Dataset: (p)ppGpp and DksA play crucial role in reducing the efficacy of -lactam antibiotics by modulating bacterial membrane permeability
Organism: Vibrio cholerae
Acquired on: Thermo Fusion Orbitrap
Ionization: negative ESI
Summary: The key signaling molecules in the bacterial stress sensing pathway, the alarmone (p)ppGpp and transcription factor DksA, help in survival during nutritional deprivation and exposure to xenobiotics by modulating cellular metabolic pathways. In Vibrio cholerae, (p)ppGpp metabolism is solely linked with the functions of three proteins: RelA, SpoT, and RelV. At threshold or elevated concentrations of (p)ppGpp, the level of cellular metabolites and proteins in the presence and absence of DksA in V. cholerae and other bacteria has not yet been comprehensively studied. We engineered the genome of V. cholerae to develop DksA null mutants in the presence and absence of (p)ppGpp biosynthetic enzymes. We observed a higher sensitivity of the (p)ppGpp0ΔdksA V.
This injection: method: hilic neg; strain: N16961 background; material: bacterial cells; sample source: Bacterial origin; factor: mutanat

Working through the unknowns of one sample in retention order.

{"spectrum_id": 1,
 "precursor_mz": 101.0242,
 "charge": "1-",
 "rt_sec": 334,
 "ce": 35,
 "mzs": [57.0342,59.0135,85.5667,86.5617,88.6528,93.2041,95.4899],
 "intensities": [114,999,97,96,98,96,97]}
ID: Neutral losses: C2H2O to 59.0135, CO2 to 57.0342. Ion formula C4H5O3-; adduct and structure open. (p = 1.00)

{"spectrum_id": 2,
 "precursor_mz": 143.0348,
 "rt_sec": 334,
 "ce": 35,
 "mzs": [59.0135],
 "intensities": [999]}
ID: Best ion formula, uncertain: C6H7O4-. (p = 0.71) The spectrum may be mixed.

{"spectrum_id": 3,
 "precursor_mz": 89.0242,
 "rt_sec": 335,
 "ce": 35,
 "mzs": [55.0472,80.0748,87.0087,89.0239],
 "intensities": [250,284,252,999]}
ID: Best ion formula, uncertain: C3H5O3-.

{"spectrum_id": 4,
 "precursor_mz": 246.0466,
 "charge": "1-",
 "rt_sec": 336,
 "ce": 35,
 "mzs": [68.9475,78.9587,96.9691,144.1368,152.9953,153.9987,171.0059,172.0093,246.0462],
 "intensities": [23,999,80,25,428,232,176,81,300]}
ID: Ion C6H14O8P-, likely [M-H]- of C6H15O8P; structure open. The selected precursor is its M+1 isotope peak. (p = 0.85)

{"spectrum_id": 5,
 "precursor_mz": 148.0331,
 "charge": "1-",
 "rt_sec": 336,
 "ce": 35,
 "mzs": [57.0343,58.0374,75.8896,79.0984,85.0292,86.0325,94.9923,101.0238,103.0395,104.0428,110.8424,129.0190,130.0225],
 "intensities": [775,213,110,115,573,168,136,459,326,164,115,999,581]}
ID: Neutral losses: H2O to 130.0225, CO2 to 104.0428. Likely 2-Hydroxyglutaric acid, O=C(O)CCC(O)C(=O)O (C5H8O5, [M-H]-). Likely class: Hydroxy acids and derivatives. The selected precursor is its M+1 isotope peak. (p = 0.77)

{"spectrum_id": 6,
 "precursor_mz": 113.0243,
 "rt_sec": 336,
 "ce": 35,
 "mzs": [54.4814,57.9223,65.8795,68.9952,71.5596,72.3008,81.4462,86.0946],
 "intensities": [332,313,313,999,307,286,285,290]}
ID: Ion C5H5O3-, likely [M-H]- of C5H6O3; structure open. Some main peaks are unassigned, so the spectrum may be mixed.

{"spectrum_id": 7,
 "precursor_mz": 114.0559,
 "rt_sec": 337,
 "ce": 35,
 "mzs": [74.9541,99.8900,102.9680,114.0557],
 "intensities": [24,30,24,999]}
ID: Best ion formula, uncertain: C5H8NO2-.

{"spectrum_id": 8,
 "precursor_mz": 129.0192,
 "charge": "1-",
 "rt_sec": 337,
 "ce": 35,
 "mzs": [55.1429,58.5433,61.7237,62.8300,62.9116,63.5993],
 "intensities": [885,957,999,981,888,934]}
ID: Ion formula C5H5O4-; adduct and structure open. This ion alone may not settle the call. Some main peaks are unassigned, so the spectrum may be mixed.

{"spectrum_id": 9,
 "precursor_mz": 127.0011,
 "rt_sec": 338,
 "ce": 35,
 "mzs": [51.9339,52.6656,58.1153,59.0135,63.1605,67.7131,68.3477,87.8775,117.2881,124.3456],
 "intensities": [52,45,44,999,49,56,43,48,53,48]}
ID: Ion C3H4NaO4-, likely [M+Na-2H]- of C3H6O4; structure open. This ion alone may not settle the call. (p = 0.87)

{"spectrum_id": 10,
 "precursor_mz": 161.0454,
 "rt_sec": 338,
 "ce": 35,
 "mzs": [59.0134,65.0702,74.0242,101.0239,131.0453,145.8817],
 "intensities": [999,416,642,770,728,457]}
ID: Neutral losses: C2H4O2 to 101.0239. Ion formula C6H9O5-; adduct and structure open.

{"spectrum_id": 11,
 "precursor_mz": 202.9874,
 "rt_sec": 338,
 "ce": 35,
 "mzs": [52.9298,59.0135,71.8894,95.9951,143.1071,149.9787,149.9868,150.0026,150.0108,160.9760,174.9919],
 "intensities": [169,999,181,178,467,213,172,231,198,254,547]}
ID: Neutral losses: CO to 174.9919, C2H2O to 160.9760.

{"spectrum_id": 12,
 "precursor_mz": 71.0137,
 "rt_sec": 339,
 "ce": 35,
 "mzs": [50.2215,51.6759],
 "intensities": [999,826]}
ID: Ion formula C3H3O2-; adduct and structure open. This ion alone may not settle the call. Some main peaks are unassigned, so the spectrum may be mixed.

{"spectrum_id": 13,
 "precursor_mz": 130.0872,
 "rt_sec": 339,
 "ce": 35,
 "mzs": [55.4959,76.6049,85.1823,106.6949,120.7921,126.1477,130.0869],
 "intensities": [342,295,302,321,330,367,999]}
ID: Best ion formula, uncertain: C6H12NO2-. This scan alone may not settle the call. Some main peaks are unassigned, so the spectrum may be mixed.

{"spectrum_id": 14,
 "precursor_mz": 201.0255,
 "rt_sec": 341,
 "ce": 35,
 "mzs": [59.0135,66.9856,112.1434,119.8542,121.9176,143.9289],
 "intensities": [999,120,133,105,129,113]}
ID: Ranked ion formulas (unconfirmed): C5H13O4S2- (score 0.12, explains 49%).

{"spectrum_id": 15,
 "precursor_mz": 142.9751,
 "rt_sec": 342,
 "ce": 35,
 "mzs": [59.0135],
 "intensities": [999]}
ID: Best ion formula, uncertain: C2H4ClO5-. This ion alone may not settle the call. (p = 0.87) The spectrum may be mixed.

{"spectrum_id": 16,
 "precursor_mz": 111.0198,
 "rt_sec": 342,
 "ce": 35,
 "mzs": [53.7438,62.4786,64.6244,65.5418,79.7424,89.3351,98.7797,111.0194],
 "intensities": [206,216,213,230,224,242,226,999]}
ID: Best ion formula, uncertain: C4H3N2O2-. This scan alone may not settle the call. Some main peaks are unassigned, so the spectrum may be mixed.

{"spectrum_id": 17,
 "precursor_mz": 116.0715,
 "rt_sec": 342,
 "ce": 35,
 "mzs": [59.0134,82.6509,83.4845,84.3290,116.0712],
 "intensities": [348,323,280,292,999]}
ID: Ion formula C5H10NO2-; adduct and structure open. This scan alone may not settle the call.

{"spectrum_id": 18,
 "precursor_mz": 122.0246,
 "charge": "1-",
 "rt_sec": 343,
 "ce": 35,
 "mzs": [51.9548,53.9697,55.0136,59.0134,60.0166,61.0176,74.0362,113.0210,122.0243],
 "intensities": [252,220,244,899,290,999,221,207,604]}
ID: Best ion formula, uncertain: C6H4NO2-. This scan alone may not settle the call.

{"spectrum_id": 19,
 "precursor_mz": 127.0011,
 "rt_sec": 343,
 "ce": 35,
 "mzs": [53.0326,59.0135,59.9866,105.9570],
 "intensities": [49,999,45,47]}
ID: Ion C3H4NaO4-, likely [M+Na-2H]- of C3H6O4; structure open. This ion alone may not settle the call. (p = 0.89)

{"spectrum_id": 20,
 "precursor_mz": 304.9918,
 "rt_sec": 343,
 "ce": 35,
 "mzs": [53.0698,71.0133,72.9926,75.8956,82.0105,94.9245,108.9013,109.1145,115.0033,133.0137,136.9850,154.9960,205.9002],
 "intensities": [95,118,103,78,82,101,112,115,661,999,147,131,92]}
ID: No confident match or formula.

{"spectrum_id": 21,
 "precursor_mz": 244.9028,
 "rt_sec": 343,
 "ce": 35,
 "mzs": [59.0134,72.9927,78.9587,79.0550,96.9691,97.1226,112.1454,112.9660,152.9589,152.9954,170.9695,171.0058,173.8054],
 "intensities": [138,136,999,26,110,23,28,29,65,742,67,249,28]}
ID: No annotation. The spectrum may be mixed.

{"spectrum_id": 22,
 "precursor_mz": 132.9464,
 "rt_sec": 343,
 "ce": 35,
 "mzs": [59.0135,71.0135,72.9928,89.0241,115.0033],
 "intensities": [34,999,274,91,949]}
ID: Best ion formula, uncertain: CH3Cl2O3-. This ion alone may not settle the call. Some main peaks are unassigned, so the spectrum may be mixed. The spectrum may be mixed.

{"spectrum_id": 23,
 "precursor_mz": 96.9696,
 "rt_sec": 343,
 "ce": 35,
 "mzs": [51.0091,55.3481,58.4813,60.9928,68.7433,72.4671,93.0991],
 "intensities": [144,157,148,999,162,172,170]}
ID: Neutral losses: HCl to 60.9928. Best ion formula, uncertain: CH2ClO3-. (p = 0.89).
Candidates, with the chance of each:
  0.25 Carbonic acid, O=C(O)O as [M+Cl]-
  0.10 chloromethanetriol, OC(O)(O)Cl as [M-H]-
  0.65 something else

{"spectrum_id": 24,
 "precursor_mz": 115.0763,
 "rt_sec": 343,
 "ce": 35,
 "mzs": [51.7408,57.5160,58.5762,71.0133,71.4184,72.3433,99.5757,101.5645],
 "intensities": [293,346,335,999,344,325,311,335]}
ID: Ion formula C6H11O2-; adduct and structure open. This scan alone may not settle the call. Some main peaks are unassigned, so the spectrum may be mixed. The spectrum may be mixed.

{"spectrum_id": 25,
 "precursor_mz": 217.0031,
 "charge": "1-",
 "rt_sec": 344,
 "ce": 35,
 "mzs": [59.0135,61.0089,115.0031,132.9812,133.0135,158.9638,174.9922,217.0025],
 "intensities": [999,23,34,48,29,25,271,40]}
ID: Neutral losses: C2H2O to 174.9922. Ranked ion formulas (unconfirmed): C4H11O6P2- (score 0.60, explains 78%). If right, neutral C4H12O6P2, [M-H]-.
